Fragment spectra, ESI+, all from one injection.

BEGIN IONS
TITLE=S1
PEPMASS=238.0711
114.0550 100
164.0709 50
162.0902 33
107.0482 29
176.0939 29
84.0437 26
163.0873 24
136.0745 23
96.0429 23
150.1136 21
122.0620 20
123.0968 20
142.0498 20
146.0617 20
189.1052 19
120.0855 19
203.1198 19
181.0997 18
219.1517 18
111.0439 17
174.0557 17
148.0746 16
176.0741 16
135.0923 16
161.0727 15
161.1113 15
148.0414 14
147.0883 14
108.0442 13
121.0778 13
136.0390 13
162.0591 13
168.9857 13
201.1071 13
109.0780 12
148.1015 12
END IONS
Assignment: Losses from the precursor: CH2O2 + H2O to 174.0557, C2H2O3 to 164.0709. Ion formula probably C11H12NO5+. Some main peaks are unassigned, so the spectrum may be mixed. Eluted at 2.0 min.

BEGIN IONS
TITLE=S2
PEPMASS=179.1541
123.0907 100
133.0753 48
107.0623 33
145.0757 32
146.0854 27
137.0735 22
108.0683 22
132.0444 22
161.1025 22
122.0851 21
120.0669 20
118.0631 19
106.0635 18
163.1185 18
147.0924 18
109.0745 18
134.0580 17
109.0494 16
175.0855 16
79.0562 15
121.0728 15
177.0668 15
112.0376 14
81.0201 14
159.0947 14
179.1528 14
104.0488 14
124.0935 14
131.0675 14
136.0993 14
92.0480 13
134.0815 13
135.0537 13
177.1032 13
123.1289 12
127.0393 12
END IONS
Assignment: Losses from the precursor: C4H8 to 123.0907. Ion C11H19N2+, likely [M+H]+ of C11H18N2; structure open. Some main peaks are unassigned, so the spectrum may be mixed. Eluted at 1.3 min.

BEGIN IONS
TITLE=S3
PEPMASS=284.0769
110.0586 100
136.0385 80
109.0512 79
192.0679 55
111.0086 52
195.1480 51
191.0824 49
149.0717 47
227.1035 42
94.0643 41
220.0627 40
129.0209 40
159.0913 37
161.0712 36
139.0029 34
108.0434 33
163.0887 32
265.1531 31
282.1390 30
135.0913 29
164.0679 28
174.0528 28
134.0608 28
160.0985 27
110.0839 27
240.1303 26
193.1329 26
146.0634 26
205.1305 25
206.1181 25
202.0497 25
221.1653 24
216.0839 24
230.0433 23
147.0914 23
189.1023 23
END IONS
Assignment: Losses from the precursor: C6H8O6 to 108.0434. Ion formula probably C12H14NO7+. Some main peaks are unassigned, so the spectrum may be mixed. Eluted at 1.3 min.

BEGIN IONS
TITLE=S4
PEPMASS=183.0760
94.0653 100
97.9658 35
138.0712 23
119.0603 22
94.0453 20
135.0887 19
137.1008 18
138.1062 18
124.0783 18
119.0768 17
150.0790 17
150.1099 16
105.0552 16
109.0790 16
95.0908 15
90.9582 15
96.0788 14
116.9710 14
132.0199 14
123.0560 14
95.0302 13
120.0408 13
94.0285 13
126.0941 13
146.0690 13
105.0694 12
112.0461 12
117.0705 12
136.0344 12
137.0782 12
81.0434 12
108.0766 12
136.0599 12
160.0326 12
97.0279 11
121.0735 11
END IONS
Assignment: Losses from the precursor: C2H4O2 to 123.0560, CH2O2 + H2O to 119.0603. Ion C8H11N2O3+, likely [M+H]+ of C8H10N2O3; structure open. Some main peaks are unassigned, so the spectrum may be mixed. Eluted at 1.5 min.

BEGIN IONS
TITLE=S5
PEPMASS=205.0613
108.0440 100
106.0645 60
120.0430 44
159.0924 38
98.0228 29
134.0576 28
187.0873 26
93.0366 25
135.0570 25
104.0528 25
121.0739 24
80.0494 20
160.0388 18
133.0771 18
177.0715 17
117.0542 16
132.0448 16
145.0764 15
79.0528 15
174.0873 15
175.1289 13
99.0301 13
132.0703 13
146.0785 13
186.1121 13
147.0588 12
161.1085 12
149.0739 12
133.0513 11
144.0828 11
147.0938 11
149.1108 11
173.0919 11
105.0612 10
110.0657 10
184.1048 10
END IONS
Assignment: Losses from the precursor: CH3NO to 160.0388. Peaks explained: 160.0388 C9H6NO2+, 133.0771 C8H9N2+, 108.0440 C6H6NO+, 106.0645 C7H8N+, 98.0228 C4H4NO2+, 80.0494 C5H6N+. Ion formula probably C10H9N2O3+. Some main peaks are unassigned, so the spectrum may be mixed. Eluted at 1.5 min.

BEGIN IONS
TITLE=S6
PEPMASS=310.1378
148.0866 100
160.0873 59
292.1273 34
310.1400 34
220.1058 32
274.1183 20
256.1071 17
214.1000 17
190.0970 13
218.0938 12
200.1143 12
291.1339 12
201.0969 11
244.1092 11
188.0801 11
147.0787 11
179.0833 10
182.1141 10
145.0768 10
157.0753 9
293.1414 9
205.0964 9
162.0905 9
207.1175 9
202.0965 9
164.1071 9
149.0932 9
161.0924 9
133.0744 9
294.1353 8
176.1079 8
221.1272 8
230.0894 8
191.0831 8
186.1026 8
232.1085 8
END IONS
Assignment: Losses from the precursor: H2O to 292.1273, 2 H2O to 274.1183, 3 H2O to 256.1071, C6H10O5 to 148.0866. Formula candidates: C14H20N3O5+ (score 0.22, explains 80%). Eluted at 1.1 min.

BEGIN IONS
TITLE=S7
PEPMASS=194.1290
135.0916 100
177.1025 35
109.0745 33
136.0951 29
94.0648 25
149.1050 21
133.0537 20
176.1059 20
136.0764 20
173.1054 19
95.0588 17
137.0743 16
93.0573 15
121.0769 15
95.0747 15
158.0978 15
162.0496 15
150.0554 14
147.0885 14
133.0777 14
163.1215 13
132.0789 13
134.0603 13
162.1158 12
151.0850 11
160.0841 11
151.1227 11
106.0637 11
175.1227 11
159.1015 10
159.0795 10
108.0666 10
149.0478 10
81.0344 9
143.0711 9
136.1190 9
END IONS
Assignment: Losses from the precursor: NH3 to 177.1025, HNCO to 151.1227. Ion C10H16N3O+, likely [M+H]+ of C10H15N3O; structure open. Some main peaks are unassigned, so the spectrum may be mixed. Eluted at 1.4 min.

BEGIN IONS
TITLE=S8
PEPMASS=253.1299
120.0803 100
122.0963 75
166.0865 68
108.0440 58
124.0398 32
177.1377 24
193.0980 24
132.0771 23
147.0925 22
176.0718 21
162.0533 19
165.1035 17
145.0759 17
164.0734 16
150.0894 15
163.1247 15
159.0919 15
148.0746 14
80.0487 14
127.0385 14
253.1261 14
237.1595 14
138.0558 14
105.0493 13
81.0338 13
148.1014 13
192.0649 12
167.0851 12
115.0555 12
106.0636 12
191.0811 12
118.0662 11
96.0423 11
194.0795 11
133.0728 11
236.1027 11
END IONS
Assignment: Losses from the precursor: NH3 to 236.1027. Ion C11H17N4O3+, likely [M+H]+ of C11H16N4O3; structure open. Eluted at 1.5 min.

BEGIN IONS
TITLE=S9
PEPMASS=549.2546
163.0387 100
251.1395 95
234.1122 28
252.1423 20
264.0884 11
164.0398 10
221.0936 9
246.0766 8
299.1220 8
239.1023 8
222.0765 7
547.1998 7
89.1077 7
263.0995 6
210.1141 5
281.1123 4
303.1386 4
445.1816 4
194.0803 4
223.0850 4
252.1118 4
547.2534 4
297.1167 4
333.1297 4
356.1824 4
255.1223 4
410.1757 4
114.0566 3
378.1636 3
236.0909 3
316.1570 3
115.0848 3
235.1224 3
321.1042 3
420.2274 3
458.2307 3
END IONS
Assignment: Ion C26H37N4O9+, likely [M+H]+ of C26H36N4O9; structure open. Eluted at 1.9 min.

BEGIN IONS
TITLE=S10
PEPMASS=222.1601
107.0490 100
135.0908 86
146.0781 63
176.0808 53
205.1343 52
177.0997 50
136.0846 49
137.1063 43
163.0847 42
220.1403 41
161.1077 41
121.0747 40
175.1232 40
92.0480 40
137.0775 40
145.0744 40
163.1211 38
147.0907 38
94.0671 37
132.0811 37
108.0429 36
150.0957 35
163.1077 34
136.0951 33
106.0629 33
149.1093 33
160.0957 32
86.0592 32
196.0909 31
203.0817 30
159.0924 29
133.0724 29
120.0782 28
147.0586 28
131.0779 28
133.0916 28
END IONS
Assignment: Losses from the precursor: NH3 to 205.1343. Ion formula probably C12H20N3O+. Some main peaks are unassigned, so the spectrum may be mixed. Eluted at 0.9 min.

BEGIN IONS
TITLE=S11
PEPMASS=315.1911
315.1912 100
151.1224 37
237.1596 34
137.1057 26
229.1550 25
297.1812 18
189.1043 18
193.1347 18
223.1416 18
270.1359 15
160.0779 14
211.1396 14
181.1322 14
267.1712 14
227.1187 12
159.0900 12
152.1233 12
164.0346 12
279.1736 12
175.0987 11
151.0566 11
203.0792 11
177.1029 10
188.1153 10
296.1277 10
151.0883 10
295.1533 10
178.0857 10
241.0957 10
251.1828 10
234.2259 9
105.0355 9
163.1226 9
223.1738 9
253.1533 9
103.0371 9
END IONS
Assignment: Losses from the precursor: H2O to 297.1812. Small ions: 163.1226 C10H15N2+, 151.1224 C9H15N2+. Eluted at 1.7 min.

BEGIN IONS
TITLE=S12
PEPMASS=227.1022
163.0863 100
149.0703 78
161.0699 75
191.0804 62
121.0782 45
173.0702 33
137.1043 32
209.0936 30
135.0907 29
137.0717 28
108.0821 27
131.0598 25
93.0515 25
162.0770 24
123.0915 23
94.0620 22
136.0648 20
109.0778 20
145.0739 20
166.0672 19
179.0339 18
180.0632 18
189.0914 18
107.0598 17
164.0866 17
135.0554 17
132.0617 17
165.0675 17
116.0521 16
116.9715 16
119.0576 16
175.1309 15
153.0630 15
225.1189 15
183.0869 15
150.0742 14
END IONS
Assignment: Losses from the precursor: 2 H2O to 191.0804, 3 H2O to 173.0702, CH2O2 + H2O to 163.0863. Ion C10H15N2O4+, likely [M+H]+ of C10H14N2O4; structure open. Eluted at 1.5 min.

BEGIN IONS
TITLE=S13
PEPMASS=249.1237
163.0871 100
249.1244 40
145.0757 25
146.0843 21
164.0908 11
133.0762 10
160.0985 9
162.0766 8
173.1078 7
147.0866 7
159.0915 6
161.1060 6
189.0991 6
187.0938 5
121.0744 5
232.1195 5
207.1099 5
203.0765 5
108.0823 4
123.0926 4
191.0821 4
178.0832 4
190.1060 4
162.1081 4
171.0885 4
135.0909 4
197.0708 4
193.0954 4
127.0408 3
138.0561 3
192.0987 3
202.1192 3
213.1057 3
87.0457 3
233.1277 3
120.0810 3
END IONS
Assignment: Ion C13H17N2O3+, likely [M+H]+ of C13H16N2O3; structure open. Eluted at 1.2 min.

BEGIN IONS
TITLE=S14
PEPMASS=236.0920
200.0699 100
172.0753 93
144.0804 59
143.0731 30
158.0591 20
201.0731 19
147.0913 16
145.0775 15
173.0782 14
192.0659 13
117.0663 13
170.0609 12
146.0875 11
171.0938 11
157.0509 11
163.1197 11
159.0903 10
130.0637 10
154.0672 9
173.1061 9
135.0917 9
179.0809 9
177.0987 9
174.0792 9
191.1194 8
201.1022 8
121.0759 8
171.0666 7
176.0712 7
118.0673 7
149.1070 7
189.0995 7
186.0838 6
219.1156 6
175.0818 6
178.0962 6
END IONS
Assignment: Losses from the precursor: 2 H2O to 200.0699, CH2O2 + H2O to 172.0753. Ion formula probably C12H14NO4+. This spectrum alone may not be enough to confirm it. Eluted at 1.1 min.

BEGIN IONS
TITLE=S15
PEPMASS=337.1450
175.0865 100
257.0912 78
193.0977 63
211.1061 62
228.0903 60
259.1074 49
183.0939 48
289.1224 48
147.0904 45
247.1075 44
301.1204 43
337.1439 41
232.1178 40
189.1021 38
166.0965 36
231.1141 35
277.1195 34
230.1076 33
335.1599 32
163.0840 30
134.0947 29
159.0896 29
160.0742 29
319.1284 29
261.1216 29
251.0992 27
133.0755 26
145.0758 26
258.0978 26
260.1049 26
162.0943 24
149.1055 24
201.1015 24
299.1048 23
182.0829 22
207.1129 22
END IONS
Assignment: Small ions: 145.0758 C9H9N2+, 133.0755 C8H9N2+. Eluted at 1.4 min.

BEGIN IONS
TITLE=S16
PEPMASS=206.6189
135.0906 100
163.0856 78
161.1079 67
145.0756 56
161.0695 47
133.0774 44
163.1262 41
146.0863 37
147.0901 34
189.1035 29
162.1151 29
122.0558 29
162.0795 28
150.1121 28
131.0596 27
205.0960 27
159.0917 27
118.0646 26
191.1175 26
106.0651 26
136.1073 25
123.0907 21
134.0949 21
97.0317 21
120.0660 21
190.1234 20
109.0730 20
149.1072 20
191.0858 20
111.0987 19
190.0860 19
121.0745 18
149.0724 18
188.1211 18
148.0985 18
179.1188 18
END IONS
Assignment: Not annotated. Eluted at 0.7 min.

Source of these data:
Sample origin: Solanum tuberosum
Acquired on: maXis Impact
Study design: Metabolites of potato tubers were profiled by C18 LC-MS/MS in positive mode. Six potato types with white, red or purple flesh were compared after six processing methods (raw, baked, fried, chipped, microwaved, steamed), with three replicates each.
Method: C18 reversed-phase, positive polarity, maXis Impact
Material: potato tuber
Flesh color: Red
Treatment: Chips
Strain: All Red
Data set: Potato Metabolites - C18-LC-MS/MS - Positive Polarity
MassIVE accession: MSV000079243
